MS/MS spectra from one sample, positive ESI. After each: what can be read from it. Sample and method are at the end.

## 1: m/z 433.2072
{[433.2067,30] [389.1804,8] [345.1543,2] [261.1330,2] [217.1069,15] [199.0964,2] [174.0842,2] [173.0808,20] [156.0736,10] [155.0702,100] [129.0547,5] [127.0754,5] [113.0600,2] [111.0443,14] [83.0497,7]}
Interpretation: Tentatively 1,4,7,14,17,20-hexaoxacyclohexacosane-8,13,21,26-tetrone, O=C1CCCCC(=O)OCCOCCOC(=O)CCCCC(=O)OCCOCCO1 (C20H32O10, [M+H]+). Likely class: Carboxylic acids and derivatives. Confidence 0.67. Elutes at 3.3 min.
Ranked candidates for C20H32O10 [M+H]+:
  67% 1,4,7,14,17,20-hexaoxacyclohexacosane-8,13,21,26-tetrone, O=C1CCCCC(=O)OCCOCCOC(=O)CCCCC(=O)OCCOCCO1
  33% something else
Peak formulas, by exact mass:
  83.0497 C5H7O+
  111.0443 C6H7O2+
  127.0754 C7H11O2+
  129.0547 C6H9O3+
  155.0702 C8H11O3+
  173.0808 C8H13O4+
  217.1069 C10H17O5+
  389.1804 C18H29O9+ loss of C2H4O
  433.2067 C20H33O10+ precursor

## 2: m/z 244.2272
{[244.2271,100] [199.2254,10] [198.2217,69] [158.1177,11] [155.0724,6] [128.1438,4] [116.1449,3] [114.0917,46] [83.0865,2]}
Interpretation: Likely formula C14H29NO2 ([M+H]+, ion C14H30NO2+). Likely class: Carboxylic acids and derivatives. This scan alone may not settle the call. Confidence 0.82. Elutes at 3.4 min.
Peak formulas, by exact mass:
  114.0917 C6H12NO+
  128.1438 C8H18N+
  158.1177 C8H16NO2+ loss of C6H14
  198.2217 C13H28N+ loss of CH2O2
  244.2271 C14H30NO2+ precursor

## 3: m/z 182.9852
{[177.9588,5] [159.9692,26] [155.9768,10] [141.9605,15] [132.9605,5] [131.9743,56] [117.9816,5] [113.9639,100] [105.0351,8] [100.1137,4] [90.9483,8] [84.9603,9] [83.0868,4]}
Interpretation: Likely inorganic or metal-containing ion. Confidence 0.80. Elutes at 3.5 min.

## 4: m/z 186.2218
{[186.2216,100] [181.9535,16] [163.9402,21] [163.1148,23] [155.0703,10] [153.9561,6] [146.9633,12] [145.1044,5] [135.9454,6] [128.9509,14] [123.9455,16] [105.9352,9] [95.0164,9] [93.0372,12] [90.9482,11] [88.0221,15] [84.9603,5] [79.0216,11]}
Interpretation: Ion formula probably C12H28N+. The call may need more than this one scan. Much of the strong signal is not assigned to this ion. Elutes at 3.5 min.

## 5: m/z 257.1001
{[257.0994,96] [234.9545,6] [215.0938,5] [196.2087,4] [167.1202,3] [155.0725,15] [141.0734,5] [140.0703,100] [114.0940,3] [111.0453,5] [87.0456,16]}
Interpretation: Ion formula probably C10H18NaO6+. Another ion of the same compound would help confirm this. Elutes at 3.5 min.

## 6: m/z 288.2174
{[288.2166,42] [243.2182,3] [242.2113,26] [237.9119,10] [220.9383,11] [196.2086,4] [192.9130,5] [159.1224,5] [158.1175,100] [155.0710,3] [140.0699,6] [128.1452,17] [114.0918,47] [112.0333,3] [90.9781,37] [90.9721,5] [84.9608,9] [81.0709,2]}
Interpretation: Precursor loses CH2O2 to 242.2113. Fragments with one fitting formula: 128.1452 C8H18N+. Elutes at 3.5 min.

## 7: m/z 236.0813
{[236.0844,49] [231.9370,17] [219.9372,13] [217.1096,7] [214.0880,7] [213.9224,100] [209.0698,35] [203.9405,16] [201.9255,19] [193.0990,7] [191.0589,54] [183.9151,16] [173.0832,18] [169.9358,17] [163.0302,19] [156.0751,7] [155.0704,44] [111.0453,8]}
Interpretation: Precursor loses HCN to 209.0698, CH3NO to 191.0589. Elutes at 3.3 min.

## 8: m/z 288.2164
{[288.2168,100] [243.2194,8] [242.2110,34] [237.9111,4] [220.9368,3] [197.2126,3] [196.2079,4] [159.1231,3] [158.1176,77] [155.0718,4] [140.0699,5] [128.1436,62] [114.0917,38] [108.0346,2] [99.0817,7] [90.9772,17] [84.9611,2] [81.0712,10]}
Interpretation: Precursor loses CH2O2 to 242.2110. Ranked ion formulas (unconfirmed): C15H30NO4+ (score 0.66, explains 60%). Top candidate: [M+H]+ of C15H29NO4. If C15H30NO4+: assigned ions: 196.2079 C13H26N+, 158.1176 C8H16NO2+, 155.0718 C8H11O3+, 128.1436 C8H18N+, 114.0917 C6H12NO+, 99.0817 C6H11O+, 81.0712 C6H9+. Elutes at 3.4 min.

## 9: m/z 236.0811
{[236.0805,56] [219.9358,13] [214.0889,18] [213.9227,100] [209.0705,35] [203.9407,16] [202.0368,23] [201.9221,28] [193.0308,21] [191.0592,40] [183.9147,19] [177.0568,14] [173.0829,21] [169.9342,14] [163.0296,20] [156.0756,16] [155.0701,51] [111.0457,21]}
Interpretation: Precursor loses HCN to 209.0705, CH3NO to 191.0592. Fragments with one fitting formula: 111.0457 C6H7O2+. Elutes at 3.4 min.

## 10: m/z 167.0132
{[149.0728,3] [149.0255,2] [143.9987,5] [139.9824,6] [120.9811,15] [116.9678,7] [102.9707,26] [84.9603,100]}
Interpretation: Likely inorganic or metal-containing ion. Confidence 0.80. Elutes at 3.4 min.

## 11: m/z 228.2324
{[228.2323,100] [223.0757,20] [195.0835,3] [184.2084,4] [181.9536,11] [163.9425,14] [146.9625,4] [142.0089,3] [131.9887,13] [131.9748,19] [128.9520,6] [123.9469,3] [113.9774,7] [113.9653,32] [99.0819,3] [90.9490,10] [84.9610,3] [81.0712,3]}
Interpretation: Composition C14H30NO+; not identified further. This scan alone may not settle the call. Elutes at 3.3 min.

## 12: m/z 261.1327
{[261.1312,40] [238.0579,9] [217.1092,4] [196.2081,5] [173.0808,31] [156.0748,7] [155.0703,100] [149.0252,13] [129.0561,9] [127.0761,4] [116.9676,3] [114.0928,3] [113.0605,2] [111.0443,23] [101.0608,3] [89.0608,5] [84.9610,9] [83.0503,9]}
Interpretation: Likely magnesium adduct ion: MgC12H19N3O2+. Confidence 0.65. Elutes at 3.4 min.

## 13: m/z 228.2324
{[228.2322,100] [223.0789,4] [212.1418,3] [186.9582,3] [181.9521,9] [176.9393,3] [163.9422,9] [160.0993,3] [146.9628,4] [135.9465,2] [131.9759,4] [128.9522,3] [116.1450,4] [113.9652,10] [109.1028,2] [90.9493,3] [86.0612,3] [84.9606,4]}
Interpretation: Ion formula probably C14H30NO+. This scan alone may not settle the call. Elutes at 3.5 min.

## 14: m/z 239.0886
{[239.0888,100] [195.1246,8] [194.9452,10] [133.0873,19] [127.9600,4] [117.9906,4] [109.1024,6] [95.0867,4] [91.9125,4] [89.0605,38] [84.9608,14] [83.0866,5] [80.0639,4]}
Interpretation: Fragments with one fitting formula: 109.1024 C8H13+, 95.0867 C7H11+, 89.0605 C4H9O2+, 83.0866 C6H11+. Elutes at 3.4 min.

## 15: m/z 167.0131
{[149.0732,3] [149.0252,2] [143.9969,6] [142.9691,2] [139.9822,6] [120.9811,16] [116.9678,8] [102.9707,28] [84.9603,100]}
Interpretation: Likely inorganic or metal-containing ion. Confidence 0.80. Elutes at 3.3 min.

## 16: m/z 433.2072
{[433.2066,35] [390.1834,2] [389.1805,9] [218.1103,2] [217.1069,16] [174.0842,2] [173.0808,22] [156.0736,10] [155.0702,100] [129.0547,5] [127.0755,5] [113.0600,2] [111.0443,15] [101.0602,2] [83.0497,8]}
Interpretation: Tentatively 1,4,7,14,17,20-hexaoxacyclohexacosane-8,13,21,26-tetrone, O=C1CCCCC(=O)OCCOCCOC(=O)CCCCC(=O)OCCOCCO1 (C20H32O10, [M+H]+). Likely class: Carboxylic acids and derivatives. Confidence 0.67. Elutes at 3.4 min.
Ranked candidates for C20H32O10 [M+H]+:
  67% 1,4,7,14,17,20-hexaoxacyclohexacosane-8,13,21,26-tetrone, O=C1CCCCC(=O)OCCOCCOC(=O)CCCCC(=O)OCCOCCO1
  33% something else
Peak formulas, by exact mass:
  83.0497 C5H7O+
  111.0443 C6H7O2+
  127.0755 C7H11O2+
  129.0547 C6H9O3+
  155.0702 C8H11O3+
  173.0808 C8H13O4+
  217.1069 C10H17O5+
  389.1805 C18H29O9+ loss of C2H4O
  433.2066 C20H33O10+ precursor

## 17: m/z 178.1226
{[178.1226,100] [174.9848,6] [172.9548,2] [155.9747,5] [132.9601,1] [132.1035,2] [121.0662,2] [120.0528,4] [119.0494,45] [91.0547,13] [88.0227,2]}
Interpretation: Composition C11H16NO+; not identified further. This scan alone may not settle the call. Confidence 0.95. Elutes at 3.4 min.
Peak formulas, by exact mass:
  91.0547 C7H7+ loss of C4H9NO
  119.0494 C8H7O+ loss of C3H9N
  121.0662 C8H9O+ loss of C3H7N
  178.1226 C11H16NO+ precursor

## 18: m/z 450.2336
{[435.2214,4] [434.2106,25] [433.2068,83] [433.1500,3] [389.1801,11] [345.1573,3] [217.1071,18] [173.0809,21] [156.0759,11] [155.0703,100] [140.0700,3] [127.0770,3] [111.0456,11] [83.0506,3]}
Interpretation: Likely 1,4,7,14,17,20-hexaoxacyclohexacosane-8,13,21,26-tetrone, O=C1CCCCC(=O)OCCOCCOC(=O)CCCCC(=O)OCCOCCO1 (C20H32O10, [M+NH4]+). Likely class: Carboxylic acids and derivatives. Confidence 0.74. Elutes at 3.4 min.
Ranked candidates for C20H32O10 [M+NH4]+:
  74% 1,4,7,14,17,20-hexaoxacyclohexacosane-8,13,21,26-tetrone, O=C1CCCCC(=O)OCCOCCOC(=O)CCCCC(=O)OCCOCCO1
  26% something else
Peak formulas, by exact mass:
  111.0456 C6H7O2+
  155.0703 C8H11O3+
  173.0809 C8H13O4+
  217.1071 C10H17O5+
  389.1801 C18H29O9+ loss of C2H7NO
  433.2068 C20H33O10+ loss of NH3

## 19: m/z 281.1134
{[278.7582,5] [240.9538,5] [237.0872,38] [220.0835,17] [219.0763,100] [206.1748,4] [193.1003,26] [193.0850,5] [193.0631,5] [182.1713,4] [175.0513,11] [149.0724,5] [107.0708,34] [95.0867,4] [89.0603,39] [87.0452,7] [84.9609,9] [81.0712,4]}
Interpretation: Fragments with one fitting formula: 107.0708 C4H11O3+, 89.0603 C4H9O2+, 87.0452 C4H7O2+. Elutes at 3.5 min.

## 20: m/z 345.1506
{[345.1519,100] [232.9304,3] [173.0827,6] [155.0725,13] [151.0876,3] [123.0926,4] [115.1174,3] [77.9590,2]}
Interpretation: Tentatively bis[2-(2-hydroxyethoxy)ethyl] hexanedioate, O=C(CCCCC(=O)OCCOCCO)OCCOCCO (C14H26O8, [M+Na]+). Likely class: Fatty Acyls. Another ion of the same compound would help confirm this. Confidence 0.67. Elutes at 3.4 min.
Peak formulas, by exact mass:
  155.0725 C8H11O3+
  173.0827 C8H13O4+
  345.1519 C14H26NaO8+ precursor

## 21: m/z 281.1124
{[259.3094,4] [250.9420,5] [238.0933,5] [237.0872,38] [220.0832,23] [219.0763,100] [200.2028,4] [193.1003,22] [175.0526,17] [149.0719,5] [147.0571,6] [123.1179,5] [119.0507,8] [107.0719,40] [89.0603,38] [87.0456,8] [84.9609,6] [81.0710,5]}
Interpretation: Fragments with one fitting formula: 89.0603 C4H9O2+, 87.0456 C4H7O2+, 81.0710 C6H9+. Ranked ion formulas (unconfirmed): C13H17N2O5+ (score 0.11, explains 68%). Elutes at 3.4 min.

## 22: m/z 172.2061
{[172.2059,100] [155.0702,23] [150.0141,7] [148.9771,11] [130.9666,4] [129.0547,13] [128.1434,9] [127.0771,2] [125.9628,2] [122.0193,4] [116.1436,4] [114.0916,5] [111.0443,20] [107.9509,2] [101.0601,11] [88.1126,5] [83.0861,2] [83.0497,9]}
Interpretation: Ion formula probably C11H26N+. The call may need more than this one scan. Elutes at 3.4 min.

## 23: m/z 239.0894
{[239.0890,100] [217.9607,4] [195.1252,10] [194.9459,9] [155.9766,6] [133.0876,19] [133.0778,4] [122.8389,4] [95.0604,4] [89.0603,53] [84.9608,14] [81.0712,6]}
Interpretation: Tentatively Lactone G (AA-DEG), O=C1CCCCC(=O)OCCOCCO1 (C10H16O5, [M+Na]+). Another ion of the same compound would help confirm this. Confidence 0.58. Elutes at 3.5 min.
Peak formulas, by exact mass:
  81.0712 C6H9+
  89.0603 C4H9O2+
  133.0876 C6H13O3+
  239.0890 C10H16NaO5+ precursor

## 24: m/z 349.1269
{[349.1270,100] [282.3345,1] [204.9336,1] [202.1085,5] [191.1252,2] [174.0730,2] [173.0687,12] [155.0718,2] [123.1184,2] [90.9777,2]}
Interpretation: Fragments with one fitting formula: 155.0718 C8H11O3+, 123.1184 C9H15+. Elutes at 3.3 min.

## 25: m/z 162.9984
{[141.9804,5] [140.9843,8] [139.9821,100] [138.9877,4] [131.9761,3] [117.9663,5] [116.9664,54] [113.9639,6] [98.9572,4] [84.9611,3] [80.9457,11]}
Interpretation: Likely inorganic or metal-containing ion. Confidence 0.80. Elutes at 3.5 min.

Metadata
Species: Homo sapiens
Acquired on: Q Exactive
Preparation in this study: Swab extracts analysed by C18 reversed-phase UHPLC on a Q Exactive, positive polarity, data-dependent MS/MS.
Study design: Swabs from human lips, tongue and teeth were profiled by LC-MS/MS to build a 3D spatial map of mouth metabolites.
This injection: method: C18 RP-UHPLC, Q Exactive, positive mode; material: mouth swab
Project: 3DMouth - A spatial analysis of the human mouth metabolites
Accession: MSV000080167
